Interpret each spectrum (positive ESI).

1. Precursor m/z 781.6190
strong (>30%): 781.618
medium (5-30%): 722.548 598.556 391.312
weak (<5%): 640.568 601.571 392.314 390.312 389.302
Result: Ion C43H87N2NaO6P+, likely [M+Na]+ of C43H87N2O6P; structure open. It comes off at 7.1 min.
Assigned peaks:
  781.618 C43H87N2NaO6P+ precursor
  722.548 C40H78NNaO6P+ loss of C3H9N
  640.568 C42H74NO3+

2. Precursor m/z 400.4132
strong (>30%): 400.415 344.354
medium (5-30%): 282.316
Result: Ion C25H54NO2+, likely [M]+ of C25H54NO2; structure open. A better scan would help confirm this. It comes off at 7.3 min.
Assigned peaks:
  400.415 C25H54NO2+ precursor
  344.354 C21H46NO2+ loss of C4H8
  282.316 C19H40N+

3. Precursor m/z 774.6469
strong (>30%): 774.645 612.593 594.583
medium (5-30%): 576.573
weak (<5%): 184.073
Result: Probably HexCer 38:0;O3, C44H87NO9, as [M+H]+. It comes off at 7.4 min.
Assigned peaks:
  774.645 C44H88NO9+ precursor
  612.593 C38H78NO4+
  594.583 C38H76NO3+
  576.573 C38H74NO2+

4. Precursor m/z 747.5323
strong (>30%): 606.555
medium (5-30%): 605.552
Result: Ion formula probably C42H77NaO7P+. Another ion of the same compound would help confirm this. It comes off at 7.4 min.

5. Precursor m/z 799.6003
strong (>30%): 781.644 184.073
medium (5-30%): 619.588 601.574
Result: Ion formula probably C44H84N2O8P+. It comes off at 7.4 min.
Assigned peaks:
  184.073 C5H15NO4P+

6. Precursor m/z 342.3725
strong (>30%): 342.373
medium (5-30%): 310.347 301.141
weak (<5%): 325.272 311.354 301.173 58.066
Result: Ion formula probably C22H48NO+. It comes off at 7.5 min.
Assigned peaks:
  342.373 C22H48NO+ precursor
  310.347 C21H44N+ loss of CH4O
  58.066 C3H8N+

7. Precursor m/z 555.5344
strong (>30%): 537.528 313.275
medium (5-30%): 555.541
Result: Ion formula probably C35H71O4+. Another ion of the same compound would help confirm this. It comes off at 7.5 min.

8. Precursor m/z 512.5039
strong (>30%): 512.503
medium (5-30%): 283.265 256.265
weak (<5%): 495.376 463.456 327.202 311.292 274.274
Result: Ion formula C32H66NO3+; adduct and structure open. A better scan would help confirm this. It comes off at 7.6 min.

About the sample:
Organism or sample type: Mus musculus
Study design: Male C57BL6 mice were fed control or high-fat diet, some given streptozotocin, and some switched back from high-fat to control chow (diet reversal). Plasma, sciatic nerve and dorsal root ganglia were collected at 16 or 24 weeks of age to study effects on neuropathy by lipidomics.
Strain: C57BL/6
Material: dorsal root ganglia
Treatment: high-fat diet plus streptozotocin
Time: 24 weeks of age
Project: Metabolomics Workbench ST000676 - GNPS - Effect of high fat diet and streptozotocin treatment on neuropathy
